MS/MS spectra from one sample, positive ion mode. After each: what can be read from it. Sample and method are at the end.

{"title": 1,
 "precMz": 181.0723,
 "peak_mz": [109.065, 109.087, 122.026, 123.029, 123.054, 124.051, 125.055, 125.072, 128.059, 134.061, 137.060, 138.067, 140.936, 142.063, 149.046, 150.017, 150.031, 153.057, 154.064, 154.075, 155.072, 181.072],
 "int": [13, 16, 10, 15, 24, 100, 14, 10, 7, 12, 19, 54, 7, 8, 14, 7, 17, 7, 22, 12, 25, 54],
 "annotation": ["", "", "", "C4H3N4O+", "C6H7N2O+", "C5H6N3O+", "", "C6H9N2O+", "", "", "", "C6H8N3O+", "", "", "C6H5N4O+", "", "C6H4N3O2+", "", "", "", "", "precursor"]}
Ion formula probably C7H9N4O2+. Confidence 0.53. Observed at 0.9 min. Energy setting: 15.
Chance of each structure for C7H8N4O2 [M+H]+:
- Paraxanthine, Cn1c(O)nc2ncn(C)c2c1=O (17%)
- Theophylline, Cn1c(=O)c2[nH]cnc2n(C)c1=O (5%)
- something else (78%)

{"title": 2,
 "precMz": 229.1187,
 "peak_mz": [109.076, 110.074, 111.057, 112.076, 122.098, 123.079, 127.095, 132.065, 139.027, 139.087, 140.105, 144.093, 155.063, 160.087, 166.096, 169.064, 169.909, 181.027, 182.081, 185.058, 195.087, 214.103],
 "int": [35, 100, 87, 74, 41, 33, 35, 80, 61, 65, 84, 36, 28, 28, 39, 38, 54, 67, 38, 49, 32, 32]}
Ion formula probably C10H17N2O4+. This scan alone may not settle the call. Observed at 0.8 min. Energy setting: 15.

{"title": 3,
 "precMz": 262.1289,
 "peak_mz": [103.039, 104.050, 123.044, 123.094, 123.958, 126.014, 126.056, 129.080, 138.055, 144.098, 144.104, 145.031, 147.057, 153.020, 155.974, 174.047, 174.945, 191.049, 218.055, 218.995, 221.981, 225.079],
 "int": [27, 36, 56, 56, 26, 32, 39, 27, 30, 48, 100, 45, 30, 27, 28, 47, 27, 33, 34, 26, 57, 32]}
Fragments with one fitting formula: 126.056 C6H8NO2+, 103.039 C4H7O3+. Observed at 1.1 min. Energy setting: 15.

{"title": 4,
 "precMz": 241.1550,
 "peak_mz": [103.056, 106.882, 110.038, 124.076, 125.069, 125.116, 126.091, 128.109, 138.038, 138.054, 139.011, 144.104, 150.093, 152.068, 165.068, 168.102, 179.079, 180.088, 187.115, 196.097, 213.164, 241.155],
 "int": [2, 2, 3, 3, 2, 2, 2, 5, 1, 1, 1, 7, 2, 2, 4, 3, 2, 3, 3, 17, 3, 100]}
Ion formula probably C12H21N2O3+. This scan alone may not settle the call. Observed at 1.1 min. Energy setting: 15.

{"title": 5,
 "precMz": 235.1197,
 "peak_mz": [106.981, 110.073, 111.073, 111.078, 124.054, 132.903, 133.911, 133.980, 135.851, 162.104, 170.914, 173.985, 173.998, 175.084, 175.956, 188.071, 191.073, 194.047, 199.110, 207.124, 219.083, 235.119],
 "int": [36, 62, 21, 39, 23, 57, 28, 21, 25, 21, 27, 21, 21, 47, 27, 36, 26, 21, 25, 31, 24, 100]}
Composition C11H15N4O2+; not identified further. This scan alone may not settle the call. Some main peaks are unassigned, so the spectrum may be mixed. Observed at 1.1 min. Energy setting: 15.

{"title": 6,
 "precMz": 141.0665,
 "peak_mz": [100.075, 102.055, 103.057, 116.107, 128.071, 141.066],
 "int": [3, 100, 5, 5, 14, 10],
 "annotation": ["", "C4H8NO2+", "", "", "", "precursor"]}
Composition C6H9N2O2+; not identified further. This scan alone may not settle the call. Confidence 0.91. Observed at 0.8 min. Energy setting: 15.

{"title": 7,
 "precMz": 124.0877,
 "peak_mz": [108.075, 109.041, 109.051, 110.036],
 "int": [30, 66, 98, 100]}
Composition C6H10N3+; not identified further. Possibly formed in the source. Some main peaks are unassigned, so the spectrum may be mixed. Observed at 0.8 min. Energy setting: 15.

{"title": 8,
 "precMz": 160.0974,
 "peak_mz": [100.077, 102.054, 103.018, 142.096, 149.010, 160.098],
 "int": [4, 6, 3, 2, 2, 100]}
Ion formula probably C7H14NO3+. Observed at 0.7 min. Energy setting: 15.

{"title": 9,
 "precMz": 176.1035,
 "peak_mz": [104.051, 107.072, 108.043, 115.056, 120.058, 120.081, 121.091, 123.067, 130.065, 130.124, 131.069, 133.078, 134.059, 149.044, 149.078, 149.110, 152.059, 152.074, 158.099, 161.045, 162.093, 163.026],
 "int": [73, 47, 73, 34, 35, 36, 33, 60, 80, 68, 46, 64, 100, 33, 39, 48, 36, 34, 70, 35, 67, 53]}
Unassigned. Observed at 0.8 min. Energy setting: 15.

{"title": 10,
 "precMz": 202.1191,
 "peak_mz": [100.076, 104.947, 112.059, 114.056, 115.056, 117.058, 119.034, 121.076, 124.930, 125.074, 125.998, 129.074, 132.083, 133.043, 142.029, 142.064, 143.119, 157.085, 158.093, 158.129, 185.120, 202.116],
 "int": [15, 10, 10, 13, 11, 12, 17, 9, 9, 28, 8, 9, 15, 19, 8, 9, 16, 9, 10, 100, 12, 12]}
Neutral losses: CO2 to 158.129. Fragments with one fitting formula: 114.056 C5H8NO2+. Observed at 1.1 min. Energy setting: 15.

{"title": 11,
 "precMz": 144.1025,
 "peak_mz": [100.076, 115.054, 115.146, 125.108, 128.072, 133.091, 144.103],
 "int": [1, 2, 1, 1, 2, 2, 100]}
Composition C7H14NO2+; not identified further. This scan alone may not settle the call. Observed at 1.1 min. Energy setting: 15.

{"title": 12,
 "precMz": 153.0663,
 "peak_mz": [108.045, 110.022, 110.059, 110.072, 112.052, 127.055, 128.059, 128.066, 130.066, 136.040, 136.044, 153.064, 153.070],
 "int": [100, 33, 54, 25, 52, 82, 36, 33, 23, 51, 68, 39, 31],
 "annotation": ["C6H6NO+", "", "C6H8NO+", "", "", "", "", "", "", "C7H6NO2+", "", "", ""]}
Ion formula probably C7H9N2O2+. Confidence 0.78. Observed at 0.9 min. Energy setting: 15.
Chance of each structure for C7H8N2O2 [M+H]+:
- N1-Methyl-2-pyridone-5-carboxamide, Cn1cc(C(N)=O)ccc1=O (26%)
- something else (74%)

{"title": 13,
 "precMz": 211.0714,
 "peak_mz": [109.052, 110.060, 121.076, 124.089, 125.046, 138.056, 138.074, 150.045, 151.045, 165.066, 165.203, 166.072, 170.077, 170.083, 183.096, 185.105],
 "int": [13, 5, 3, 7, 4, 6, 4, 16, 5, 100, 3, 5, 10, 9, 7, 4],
 "annotation": ["", "C6H8NO+", "", "", "", "C7H8NO2+", "", "", "", "C8H9N2O2+", "", "", "", "", "", ""]}
Ion formula probably C9H11N2O4+. Confidence 0.59. Observed at 0.9 min. Energy setting: 15.

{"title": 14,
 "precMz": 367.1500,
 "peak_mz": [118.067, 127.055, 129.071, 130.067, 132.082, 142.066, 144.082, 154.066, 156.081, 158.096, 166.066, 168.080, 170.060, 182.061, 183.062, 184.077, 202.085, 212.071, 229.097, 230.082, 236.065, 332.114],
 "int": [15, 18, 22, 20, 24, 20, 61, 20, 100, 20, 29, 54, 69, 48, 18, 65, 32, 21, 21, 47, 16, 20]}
The ion at 184.077 would be the monomer if this is a proton-bound dimer. Formula candidates: C17H23N2O7+ (score 0.45, explains 92%). Neutral losses: H2O + NH3 to 332.114. Fragments with one fitting formula: 158.096 C11H12N+, 156.081 C11H10N+, 144.082 C10H10N+, 142.066 C10H8N+, 132.082 C9H10N+, 129.071 C10H9+, 127.055 C10H7+. Observed at 0.9 min. Energy setting: 15.

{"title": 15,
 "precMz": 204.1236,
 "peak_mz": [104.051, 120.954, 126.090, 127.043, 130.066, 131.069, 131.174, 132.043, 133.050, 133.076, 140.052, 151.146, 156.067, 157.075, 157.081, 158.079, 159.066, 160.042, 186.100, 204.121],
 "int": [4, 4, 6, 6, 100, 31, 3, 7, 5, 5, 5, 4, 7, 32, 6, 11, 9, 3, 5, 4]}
Ion formula probably C9H18NO4+. Observed at 0.9 min. Energy setting: 15.

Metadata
Acquired on: Waters SYNAPT G2-S
